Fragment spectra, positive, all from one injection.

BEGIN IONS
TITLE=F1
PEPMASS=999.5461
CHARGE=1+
79.055 10 C6H7+
81.070 11 C6H9+
91.055 11 C7H7+
93.070 13 C7H9+
95.086 11 C7H11+
97.065 5 C6H9O+
105.070 8 C8H9+
107.086 9 C8H11+
109.102 5 C8H13+
117.070 9 C9H9+
119.086 12 C9H11+
121.101 8 C9H13+
129.055 11 C6H9O3+
129.070 5 C10H9+
131.086 13 C10H11+
133.101 8 C10H13+
135.117 5 C10H15+
145.101 10 C11H13+
147.117 6 C11H15+
159.117 8 C12H15+
173.132 5 C13H17+
185.132 5 C14H17+
201.164 11 C15H21+
328.264 5 C22H34NO+
359.258 100
END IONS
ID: Best ion formula, uncertain: C50H85N2O14P2+. Class: Glycerophospholipids. Another ion of the same compound would help confirm this. Confidence 0.88. tR 879 s.

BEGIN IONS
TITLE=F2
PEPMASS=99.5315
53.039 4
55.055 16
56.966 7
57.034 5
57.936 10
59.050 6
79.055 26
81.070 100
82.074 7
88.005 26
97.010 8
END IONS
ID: No formula scored well. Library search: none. tR 887 s.

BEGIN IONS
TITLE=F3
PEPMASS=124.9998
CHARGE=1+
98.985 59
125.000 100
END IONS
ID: Reads as inorganic or metal-containing ion. A better scan would help confirm this. Confidence 0.77. tR 884 s.

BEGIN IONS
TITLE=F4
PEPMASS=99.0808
53.039 5 C4H5+ (loss of C2H6O)
55.055 15 C4H7+ (loss of C2H4O)
56.966 7
57.034 4 C3H5O+ (loss of C3H6)
57.936 10
79.055 28
81.070 100 C6H9+ (loss of H2O)
87.005 6
88.005 11
99.081 26 C6H11O+ (precursor)
END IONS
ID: Likely formula C6H10O ([M+H]+, ion C6H11O+). Confidence 0.79. tR 877 s.
Structure candidates for C6H10O [M+H]+, most likely first: Cyclohexanone, O=C1CCCCC1 (0.10); not listed (0.90)

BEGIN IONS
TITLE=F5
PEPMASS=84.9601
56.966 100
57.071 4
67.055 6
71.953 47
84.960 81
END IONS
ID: Reads as inorganic or metal-containing ion. A better scan would help confirm this. Confidence 0.78. tR 892 s.

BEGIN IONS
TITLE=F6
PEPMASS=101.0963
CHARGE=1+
55.055 71 C4H7+ (loss of C2H6O)
59.050 10 C3H7O+ (loss of C3H6)
83.086 100 C6H11+ (loss of H2O)
101.096 22 C6H13O+ (precursor)
END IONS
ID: Likely formula C6H12O ([M+H]+, ion C6H13O+). Confidence 0.89. tR 880 s.
Structure candidates for C6H12O [M+H]+, most likely first: Ethyl isopropyl ketone, CCC(=O)C(C)C (0.12); Methyl isobutyl ketone, CC(=O)CC(C)C (0.03); not listed (0.85)

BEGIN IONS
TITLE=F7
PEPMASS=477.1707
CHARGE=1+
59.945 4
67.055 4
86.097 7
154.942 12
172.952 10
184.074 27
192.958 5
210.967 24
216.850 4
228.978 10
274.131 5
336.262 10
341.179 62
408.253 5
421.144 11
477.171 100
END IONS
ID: By mass alone: 86.097 C5H12N+, 67.055 C5H7+. No formula scored well. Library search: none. tR 880 s.

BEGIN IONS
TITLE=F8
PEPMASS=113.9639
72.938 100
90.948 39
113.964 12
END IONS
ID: Reads as iron adduct ion (FeC2H4NO+). Confidence 0.97. tR 873 s.

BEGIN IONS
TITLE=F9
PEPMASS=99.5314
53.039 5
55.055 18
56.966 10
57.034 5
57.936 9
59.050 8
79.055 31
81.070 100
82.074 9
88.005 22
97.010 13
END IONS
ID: No formula scored well. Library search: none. tR 876 s.

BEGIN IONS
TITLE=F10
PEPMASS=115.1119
55.055 100 C4H7+ (loss of C3H8O)
55.935 5
57.071 4 C4H9+ (loss of C3H6O)
59.050 58 C3H7O+ (loss of C4H8)
69.071 12 C5H9+ (loss of C2H6O)
71.030 4
72.938 26
73.066 5 C4H9O+ (loss of C3H6)
73.938 23
74.938 24
90.949 9
91.949 11
92.949 11
97.102 6 C7H13+ (loss of H2O)
115.113 5 C7H15O+ (precursor)
END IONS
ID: Likely formula C7H14O ([M+H]+, ion C7H15O+). Confidence 0.85. tR 871 s.
Structure candidates for C7H14O [M+H]+, most likely first: 5-Methyl-2-hexanone, CC(=O)CCC(C)C (0.20); Heptanal, CCCCCCC=O (0.09); 4-methyl-2-hexanone, CCC(C)CC(C)=O (0.06); 3-Heptanone, CCCCC(=O)CC (0.05); 5-Methylhexan-3-one, CCC(=O)CC(C)C (0.03); not listed (0.57)

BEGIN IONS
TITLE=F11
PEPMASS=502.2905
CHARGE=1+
86.097 20 C5H12N+
104.107 100 C5H14NO+
146.982 24 C2H5NaO4P+
184.074 5
297.242 14 C16H34NaO3+
443.217 70
END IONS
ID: Likely formula C23H46NO7P ([M+Na]+, ion C23H46NNaO7P+). Confidence 0.97. tR 873 s.

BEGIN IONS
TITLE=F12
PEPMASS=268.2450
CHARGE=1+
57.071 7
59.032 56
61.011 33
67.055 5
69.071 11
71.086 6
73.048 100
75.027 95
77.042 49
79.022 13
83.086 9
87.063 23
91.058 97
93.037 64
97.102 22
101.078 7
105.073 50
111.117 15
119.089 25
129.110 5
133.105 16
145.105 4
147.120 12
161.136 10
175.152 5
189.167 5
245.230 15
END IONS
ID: By mass alone: 67.055 C5H7+, 57.071 C4H9+. No formula scored well. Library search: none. tR 886 s.

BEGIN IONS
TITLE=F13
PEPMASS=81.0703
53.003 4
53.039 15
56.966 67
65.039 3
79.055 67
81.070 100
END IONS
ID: Neutral losses: C2H4 to 53.039. By mass alone: 79.055 C6H7+, 65.039 C5H5+. No formula scored well. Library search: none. tR 877 s.

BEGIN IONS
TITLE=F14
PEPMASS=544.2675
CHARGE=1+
60.045 15 C2H6NO+
67.055 13 C5H7+
79.055 13 C6H7+
81.070 14 C6H9+
86.097 9 C5H12N+
88.040 72 C3H6NO2+
91.055 13 C7H7+
93.070 18 C7H9+
95.086 15 C7H11+
98.985 25 H4O4P+
105.070 11 C8H9+
106.050 44 C3H8NO3+
107.086 12 C8H11+
109.102 5 C8H13+
117.070 11 C9H9+
119.086 13 C9H11+
121.101 10 C9H13+
129.055 7 C6H9O3+
129.070 6 C10H9+
131.086 15 C10H11+
133.101 10 C10H13+
135.117 6 C10H15+
145.101 13 C11H13+
147.117 6 C11H15+
155.010 10 C3H8O5P+
157.101 5 C12H13+
159.117 10 C12H15+
173.021 16 C3H10O6P+
173.132 7 C13H17+
184.073 100 C5H15NO4P+
185.077 39
186.078 26
187.148 6 C14H19+
201.164 10 C15H21+
267.211 5 C20H27+
359.259 10 C23H35O3+
END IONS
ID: Probably LPS 20:5, C26H42NO9P, as [M+H]+. Confidence 0.75. tR 885 s.

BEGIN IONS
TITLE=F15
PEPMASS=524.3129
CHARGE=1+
71.074 5
81.070 4 C6H9+
86.097 100 C5H12N+
93.070 4 C7H9+
125.000 28 C2H6O4P+
163.015 16 C5H8O4P+
181.026 27 C5H10O5P+
184.073 15 C5H15NO4P+
376.332 5
464.349 19
524.313 35 C28H47NO6P+ (precursor)
END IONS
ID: Best ion formula, uncertain: C28H47NO6P+. Confidence 0.61. tR 884 s.
Structure candidates for C28H47NO6P [M]+, most likely first: CCC=CCC=CCC=CCC=CCC=CCCCC(=O)OC=CCOP(=O)(O)OCC[N+](C)(C)C (0.24); not listed (0.76)

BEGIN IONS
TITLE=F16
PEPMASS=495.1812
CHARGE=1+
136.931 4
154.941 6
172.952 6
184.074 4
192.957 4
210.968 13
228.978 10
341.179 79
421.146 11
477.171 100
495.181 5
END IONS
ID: Ranked ion formulas (unconfirmed): C26H32NaO6S+ 0.13. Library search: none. tR 879 s.

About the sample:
Sample origin: Caenorhabditis elegans
Acquired on: Q Exactive HF
Study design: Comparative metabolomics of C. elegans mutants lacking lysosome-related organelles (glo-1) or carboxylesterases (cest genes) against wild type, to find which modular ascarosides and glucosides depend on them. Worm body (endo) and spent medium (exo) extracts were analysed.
Genotype: wild type (N2)
Material: worm body (endo-metabolome)
Method: MS2 acquisition: top5
Project: Modular metabolite assembly in C. elegans depends on carboxylesterases and formation of lysosome-related organelles
